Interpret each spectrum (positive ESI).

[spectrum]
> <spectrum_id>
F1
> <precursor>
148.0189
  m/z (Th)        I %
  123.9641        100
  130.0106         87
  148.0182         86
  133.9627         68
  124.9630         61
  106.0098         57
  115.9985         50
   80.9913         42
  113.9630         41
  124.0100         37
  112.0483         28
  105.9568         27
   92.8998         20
Reads as inorganic or metal-containing ion. This scan alone may not settle the call. Observed at 5.6 min.

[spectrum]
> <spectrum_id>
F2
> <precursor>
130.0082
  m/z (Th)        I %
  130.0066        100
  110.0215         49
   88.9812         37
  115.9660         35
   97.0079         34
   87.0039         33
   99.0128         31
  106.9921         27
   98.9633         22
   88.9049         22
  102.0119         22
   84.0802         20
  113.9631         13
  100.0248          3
Mass differences fit CO to 102.0119. Observed at 5.6 min.

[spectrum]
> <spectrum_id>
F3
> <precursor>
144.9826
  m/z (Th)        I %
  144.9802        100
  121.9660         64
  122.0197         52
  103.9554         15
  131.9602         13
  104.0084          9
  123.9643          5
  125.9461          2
Likely chromium adduct ion: CrC2H7NO3+. Observed at 5.6 min.

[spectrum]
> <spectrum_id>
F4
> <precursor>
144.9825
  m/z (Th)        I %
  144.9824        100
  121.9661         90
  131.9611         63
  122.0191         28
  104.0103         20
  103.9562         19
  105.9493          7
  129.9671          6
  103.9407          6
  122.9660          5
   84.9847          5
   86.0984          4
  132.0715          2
Likely iron adduct ion: FeC3H7NO2+. Observed at 5.6 min.

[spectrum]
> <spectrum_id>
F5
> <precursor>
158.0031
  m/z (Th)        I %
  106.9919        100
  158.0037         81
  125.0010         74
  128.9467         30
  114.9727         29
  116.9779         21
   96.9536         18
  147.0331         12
Reads as inorganic or metal-containing ion. This scan alone may not settle the call. Observed at 5.6 min.

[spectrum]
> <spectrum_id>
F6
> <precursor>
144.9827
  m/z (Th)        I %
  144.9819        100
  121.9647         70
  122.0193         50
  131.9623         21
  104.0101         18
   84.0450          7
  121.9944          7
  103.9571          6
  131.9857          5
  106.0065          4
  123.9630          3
Likely chromium adduct ion: CrC2H7NO3+. Observed at 5.7 min.

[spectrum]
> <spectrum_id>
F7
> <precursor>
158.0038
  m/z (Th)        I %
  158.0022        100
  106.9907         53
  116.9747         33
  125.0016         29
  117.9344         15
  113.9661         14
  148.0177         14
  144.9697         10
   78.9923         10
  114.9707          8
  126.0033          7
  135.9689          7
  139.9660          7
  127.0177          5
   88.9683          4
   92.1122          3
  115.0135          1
Reads as inorganic or metal-containing ion. This scan alone may not settle the call. Observed at 5.7 min.

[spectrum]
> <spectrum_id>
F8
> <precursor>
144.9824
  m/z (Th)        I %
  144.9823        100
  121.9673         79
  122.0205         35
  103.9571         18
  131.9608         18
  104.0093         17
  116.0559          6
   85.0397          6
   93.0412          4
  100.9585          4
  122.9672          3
Likely iron adduct ion: FeC3H7NO2+. Observed at 5.7 min.

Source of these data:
Source: Homo sapiens
Acquired on: maXis
Method: C18 reverse phase, ESI positive, maXis
Material: saliva
Extract: methanol-water (4:1)
Title: Children Saliva
